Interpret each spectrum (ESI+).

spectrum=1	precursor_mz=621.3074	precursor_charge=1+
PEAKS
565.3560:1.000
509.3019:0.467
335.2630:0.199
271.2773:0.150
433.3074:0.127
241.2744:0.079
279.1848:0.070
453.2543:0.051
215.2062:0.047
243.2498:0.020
Ion formula C33H51O7P2+; adduct and structure open. A better scan would help confirm this. Some main peaks are unassigned, so the spectrum may be mixed. Observed at 36.8 min.

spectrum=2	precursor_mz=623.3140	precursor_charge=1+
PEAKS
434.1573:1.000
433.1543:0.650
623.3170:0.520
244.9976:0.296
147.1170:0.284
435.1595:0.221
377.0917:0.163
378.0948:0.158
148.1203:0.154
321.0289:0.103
Tentative composition C33H51O7P2+. What was isolated is the M+2 isotope of that ion. Observed at 36.9 min.

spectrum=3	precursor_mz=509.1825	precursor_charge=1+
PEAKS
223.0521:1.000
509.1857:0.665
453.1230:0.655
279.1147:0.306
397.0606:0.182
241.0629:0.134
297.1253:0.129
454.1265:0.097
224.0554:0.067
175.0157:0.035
Reads as metal adduct ion. Confidence 0.66. Observed at 36.9 min.

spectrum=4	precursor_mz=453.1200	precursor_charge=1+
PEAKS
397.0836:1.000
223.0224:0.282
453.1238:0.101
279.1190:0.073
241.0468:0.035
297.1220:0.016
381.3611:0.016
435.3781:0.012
Ranked ion formulas (unconfirmed): C16H22N4NaO10+, score 0.12. Observed at 37.2 min.

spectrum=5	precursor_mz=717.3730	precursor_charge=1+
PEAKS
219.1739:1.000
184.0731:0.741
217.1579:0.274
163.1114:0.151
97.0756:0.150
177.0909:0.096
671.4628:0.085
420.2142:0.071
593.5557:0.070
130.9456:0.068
Small ions: 163.1114 C11H15O+, 97.0756 C5H9N2+. Observed at 37.7 min.

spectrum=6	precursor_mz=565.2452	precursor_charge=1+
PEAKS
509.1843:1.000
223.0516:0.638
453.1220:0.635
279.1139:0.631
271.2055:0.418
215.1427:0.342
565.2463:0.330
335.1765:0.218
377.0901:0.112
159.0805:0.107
Tentative composition C29H43O7P2+. Confidence 0.58. Observed at 38.0 min.
Peak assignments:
- m/z 565.2463 C29H43O7P2+ (precursor)
- m/z 509.1843 C25H35O7P2+ loss of C4H8
- m/z 453.1220 C21H27O7P2+
- m/z 377.0901 C15H23O7P2+
- m/z 335.1765 C19H28O3P+
- m/z 279.1139 C15H20O3P+
- m/z 271.2055 C19H27O+
- m/z 223.0516 C11H12O3P+
- m/z 215.1427 C15H19O+
- m/z 159.0805 C11H11O+

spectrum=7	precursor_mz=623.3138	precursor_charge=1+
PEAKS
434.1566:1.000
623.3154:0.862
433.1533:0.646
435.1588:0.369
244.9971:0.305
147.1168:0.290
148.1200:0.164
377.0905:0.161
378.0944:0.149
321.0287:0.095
Tentative composition C33H51O7P2+. What was isolated is the M+2 isotope of that ion. Observed at 38.0 min.

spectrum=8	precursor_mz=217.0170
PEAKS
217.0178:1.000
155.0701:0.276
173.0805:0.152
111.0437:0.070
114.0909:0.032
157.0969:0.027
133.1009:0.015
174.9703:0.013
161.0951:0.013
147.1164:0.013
Unassigned. Observed at 38.2 min.

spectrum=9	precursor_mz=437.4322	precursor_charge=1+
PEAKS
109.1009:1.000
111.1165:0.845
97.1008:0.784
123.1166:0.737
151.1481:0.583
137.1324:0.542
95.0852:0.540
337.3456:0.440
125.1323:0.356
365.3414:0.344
Likely formula C29H56O2 ([M+H]+, ion C29H57O2+). Confidence 0.84. Observed at 38.3 min.
Peak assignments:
- m/z 365.3414 C24H45O2+ loss of C5H12
- m/z 337.3456 C23H45O+
- m/z 151.1481 C11H19+
- m/z 137.1324 C10H17+
- m/z 125.1323 C9H17+
- m/z 123.1166 C9H15+
- m/z 111.1165 C8H15+
- m/z 109.1009 C8H13+
- m/z 97.1008 C7H13+
- m/z 95.0852 C7H11+

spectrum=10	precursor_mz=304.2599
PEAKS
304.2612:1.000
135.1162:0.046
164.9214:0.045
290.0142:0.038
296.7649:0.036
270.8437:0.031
Ion formula C18H35NNaO+; adduct and structure open. Another ion of the same compound would help confirm this. Observed at 38.5 min.

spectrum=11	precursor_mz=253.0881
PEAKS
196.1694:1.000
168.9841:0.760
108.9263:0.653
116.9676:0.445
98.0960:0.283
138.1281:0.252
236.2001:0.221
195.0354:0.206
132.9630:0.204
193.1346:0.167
Unknown. Observed at 38.8 min.

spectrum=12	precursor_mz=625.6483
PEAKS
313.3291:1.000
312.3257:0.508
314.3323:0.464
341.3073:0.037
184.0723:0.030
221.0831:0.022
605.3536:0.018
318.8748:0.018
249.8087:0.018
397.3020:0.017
Tentative composition C40H83N2O2+. What was isolated is the M+2 isotope of that ion. Observed at 39.1 min.

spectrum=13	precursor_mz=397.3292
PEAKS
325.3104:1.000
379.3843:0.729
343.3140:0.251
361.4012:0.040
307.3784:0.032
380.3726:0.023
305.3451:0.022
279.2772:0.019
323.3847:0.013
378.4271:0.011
Tentative composition C24H45O4+. Confidence 0.84. Observed at 39.1 min.
Peak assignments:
- m/z 325.3104 C21H41O2+ loss of C3H4O2

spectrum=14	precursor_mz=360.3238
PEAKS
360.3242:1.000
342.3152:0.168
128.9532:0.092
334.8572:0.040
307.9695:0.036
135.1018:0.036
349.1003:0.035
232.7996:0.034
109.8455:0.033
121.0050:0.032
Tentative composition C24H42NO+. Observed at 39.2 min.

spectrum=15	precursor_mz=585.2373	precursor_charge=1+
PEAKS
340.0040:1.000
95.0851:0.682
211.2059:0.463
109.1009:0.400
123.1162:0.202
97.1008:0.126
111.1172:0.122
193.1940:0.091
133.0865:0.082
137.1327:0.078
Small ions: 137.1327 C10H17+, 133.0865 C6H13O3+, 123.1162 C9H15+, 111.1172 C8H15+, 109.1009 C8H13+, 97.1008 C7H13+, 95.0851 C7H11+. Observed at 39.2 min.

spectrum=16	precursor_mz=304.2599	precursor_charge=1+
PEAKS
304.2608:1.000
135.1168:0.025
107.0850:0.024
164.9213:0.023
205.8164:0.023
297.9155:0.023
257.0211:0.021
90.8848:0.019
Ion formula C18H35NNaO+; adduct and structure open. Another ion of the same compound would help confirm this. Observed at 39.6 min.

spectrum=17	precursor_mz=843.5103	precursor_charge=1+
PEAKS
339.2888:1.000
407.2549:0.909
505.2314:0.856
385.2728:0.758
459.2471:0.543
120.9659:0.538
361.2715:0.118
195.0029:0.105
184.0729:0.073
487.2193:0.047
Tentative composition C46H77NaO10P+. Observed at 39.9 min.
Peak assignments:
- m/z 505.2314 C25H39NaO7P+
- m/z 487.2193 C25H37NaO6P+
- m/z 459.2471 C21H41NaO7P+
- m/z 385.2728 C25H37O3+
- m/z 361.2715 C21H38NaO3+
- m/z 339.2888 C21H39O3+
- m/z 195.0029 C3H9NaO6P+

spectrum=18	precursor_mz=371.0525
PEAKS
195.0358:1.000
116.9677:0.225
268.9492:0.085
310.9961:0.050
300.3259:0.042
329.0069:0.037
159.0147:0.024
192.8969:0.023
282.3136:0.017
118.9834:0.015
Reads as metal adduct ion. Confidence 0.78. Observed at 39.9 min.

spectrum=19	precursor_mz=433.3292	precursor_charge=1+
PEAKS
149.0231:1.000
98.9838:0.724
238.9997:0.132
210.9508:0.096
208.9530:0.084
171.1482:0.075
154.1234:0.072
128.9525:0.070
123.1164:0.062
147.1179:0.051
Tentative composition C27H45O4+. Confidence 0.58. Observed at 40.2 min.
Peak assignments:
- m/z 149.0231 C8H5O3+
- m/z 123.1164 C9H15+
Candidates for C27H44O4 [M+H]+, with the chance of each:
- 2-O-decyl 1-O-nonyl benzene-1,2-dicarboxylate, CCCCCCCCCCOC(=O)c1ccccc1C(=O)OCCCCCCCCC (0.16)
- none of these (0.84)

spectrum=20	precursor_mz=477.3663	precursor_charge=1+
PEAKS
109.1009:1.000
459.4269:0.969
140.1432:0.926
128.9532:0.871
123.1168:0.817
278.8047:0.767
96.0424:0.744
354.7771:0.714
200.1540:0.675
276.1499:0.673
Tentative composition C28H49N2O4+. Observed at 40.3 min.

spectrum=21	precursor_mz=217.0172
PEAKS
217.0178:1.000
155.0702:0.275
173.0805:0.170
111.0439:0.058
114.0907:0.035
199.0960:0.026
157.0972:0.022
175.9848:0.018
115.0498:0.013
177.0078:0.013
Small ions: 111.0439 C6H7O2+. Observed at 40.5 min.

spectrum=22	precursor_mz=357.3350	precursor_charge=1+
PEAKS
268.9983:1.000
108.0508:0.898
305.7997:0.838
Tentative composition C22H45O3+. Another ion of the same compound would help confirm this. Observed at 40.6 min.

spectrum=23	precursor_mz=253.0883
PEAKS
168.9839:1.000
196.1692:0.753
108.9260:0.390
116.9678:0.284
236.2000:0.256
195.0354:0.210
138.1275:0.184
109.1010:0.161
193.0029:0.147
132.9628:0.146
Small ions: 109.1010 C8H13+. Observed at 41.0 min.

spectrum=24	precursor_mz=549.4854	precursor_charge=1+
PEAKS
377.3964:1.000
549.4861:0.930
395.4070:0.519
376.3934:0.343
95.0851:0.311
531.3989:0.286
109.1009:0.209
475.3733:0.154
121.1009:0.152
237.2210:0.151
Small ions: 121.1009 C9H13+, 109.1009 C8H13+, 95.0851 C7H11+. Observed at 41.3 min.

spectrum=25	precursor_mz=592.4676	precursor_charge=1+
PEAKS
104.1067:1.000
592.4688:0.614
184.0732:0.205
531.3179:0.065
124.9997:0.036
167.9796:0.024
Likely formula C32H66NO6P ([M+H]+, ion C32H67NO6P+). Confidence 0.98. Observed at 41.4 min.
Peak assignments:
- m/z 592.4688 C32H67NO6P+ (precursor)
- m/z 184.0732 C5H15NO4P+
- m/z 104.1067 C5H14NO+

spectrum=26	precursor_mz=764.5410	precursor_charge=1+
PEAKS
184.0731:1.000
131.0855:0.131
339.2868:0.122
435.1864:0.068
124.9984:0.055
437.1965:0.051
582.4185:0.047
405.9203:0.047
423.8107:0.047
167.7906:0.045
A weak lead: PS 34:0, C40H78NO10P, [M+H]+. A better scan would help confirm this. Confidence 0.65. Observed at 41.9 min.
Peak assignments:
- m/z 184.0731 C5H15NO4P+
- m/z 131.0855 C10H11+

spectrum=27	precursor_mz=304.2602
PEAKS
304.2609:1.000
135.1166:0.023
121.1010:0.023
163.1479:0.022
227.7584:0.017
A weak lead: FA 18:1 amide, C18H35NO, [M+Na]+. Another ion of the same compound would help confirm this. Confidence 0.58. Observed at 42.1 min.
Peak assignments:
- m/z 304.2609 C18H35NNaO+ (precursor)
- m/z 163.1479 C12H19+
- m/z 135.1166 C10H15+
- m/z 121.1010 C9H13+

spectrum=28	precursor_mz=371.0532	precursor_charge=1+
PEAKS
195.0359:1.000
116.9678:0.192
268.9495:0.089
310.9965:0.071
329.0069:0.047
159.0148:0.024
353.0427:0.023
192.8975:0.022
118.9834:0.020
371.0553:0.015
Reads as metal adduct ion. Confidence 0.78. Observed at 42.1 min.

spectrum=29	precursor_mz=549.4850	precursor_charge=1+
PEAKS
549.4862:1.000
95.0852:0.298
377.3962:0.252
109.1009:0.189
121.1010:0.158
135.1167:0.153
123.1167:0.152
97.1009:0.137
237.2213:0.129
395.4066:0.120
Likely formula C35H66O5 ([M+H-H2O]+, ion C35H65O4+). Confidence 0.90. Observed at 42.2 min.
Peak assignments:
- m/z 549.4862 C35H65O4+ (precursor)
- m/z 237.2213 C16H29O+
- m/z 135.1167 C10H15+
- m/z 123.1167 C9H15+
- m/z 121.1010 C9H13+
- m/z 109.1009 C8H13+
- m/z 97.1009 C7H13+
- m/z 95.0852 C7H11+

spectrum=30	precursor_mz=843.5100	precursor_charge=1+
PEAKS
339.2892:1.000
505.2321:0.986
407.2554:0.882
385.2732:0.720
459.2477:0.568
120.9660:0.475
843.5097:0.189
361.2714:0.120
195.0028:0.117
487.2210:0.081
Tentative composition C46H77NaO10P+. Observed at 42.3 min.
Peak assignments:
- m/z 843.5097 C46H77NaO10P+ (precursor)
- m/z 487.2210 C25H37NaO6P+
- m/z 459.2477 C21H41NaO7P+
- m/z 385.2732 C25H37O3+
- m/z 361.2714 C21H38NaO3+
- m/z 339.2892 C21H39O3+
- m/z 195.0028 C3H9NaO6P+

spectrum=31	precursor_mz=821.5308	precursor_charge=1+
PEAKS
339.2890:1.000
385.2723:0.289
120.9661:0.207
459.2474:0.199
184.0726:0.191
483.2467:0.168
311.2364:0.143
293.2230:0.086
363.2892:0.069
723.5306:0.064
Likely formula C46H77O10P ([M+H]+, ion C46H78O10P+). Confidence 0.77. Observed at 42.3 min.
Peak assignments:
- m/z 723.5306 C42H76O7P+ loss of C4H2O3
- m/z 363.2892 C23H39O3+
- m/z 339.2890 C21H39O3+
- m/z 311.2364 C22H31O+
- m/z 293.2230 C15H34O3P+
- m/z 184.0726 C9H12O4+•

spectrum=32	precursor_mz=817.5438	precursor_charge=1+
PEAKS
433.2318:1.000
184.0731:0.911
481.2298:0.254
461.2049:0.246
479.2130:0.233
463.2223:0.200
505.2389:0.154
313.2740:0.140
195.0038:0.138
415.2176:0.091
Tentative composition C46H78N2O8P+. A better scan would help confirm this. Observed at 42.6 min.

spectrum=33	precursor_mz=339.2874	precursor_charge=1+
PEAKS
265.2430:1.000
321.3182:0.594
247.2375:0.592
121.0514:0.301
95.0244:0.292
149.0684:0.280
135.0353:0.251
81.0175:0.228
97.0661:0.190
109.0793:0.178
Ion formula C21H39O3+; adduct and structure open. A better scan would help confirm this. Some main peaks are unassigned, so the spectrum may be mixed. Observed at 42.6 min.

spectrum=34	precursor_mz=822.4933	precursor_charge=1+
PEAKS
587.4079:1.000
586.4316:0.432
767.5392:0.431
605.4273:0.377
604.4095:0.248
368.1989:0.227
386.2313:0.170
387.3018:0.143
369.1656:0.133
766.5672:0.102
Tentative composition C44H72NO13+. A better scan would help confirm this. Observed at 42.7 min.

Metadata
Organism or sample type: Homo sapiens
Mass spectrometer: LTQ Orbitrap Velos
Study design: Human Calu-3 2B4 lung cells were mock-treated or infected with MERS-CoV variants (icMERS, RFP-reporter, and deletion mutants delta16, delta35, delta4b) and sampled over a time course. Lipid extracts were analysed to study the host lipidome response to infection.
This injection: material: Calu-3 2B4 cells; treatment: MERS-CoV delta35 mutant infection; time: 7 hours; method: lipidomics, positive mode
Project: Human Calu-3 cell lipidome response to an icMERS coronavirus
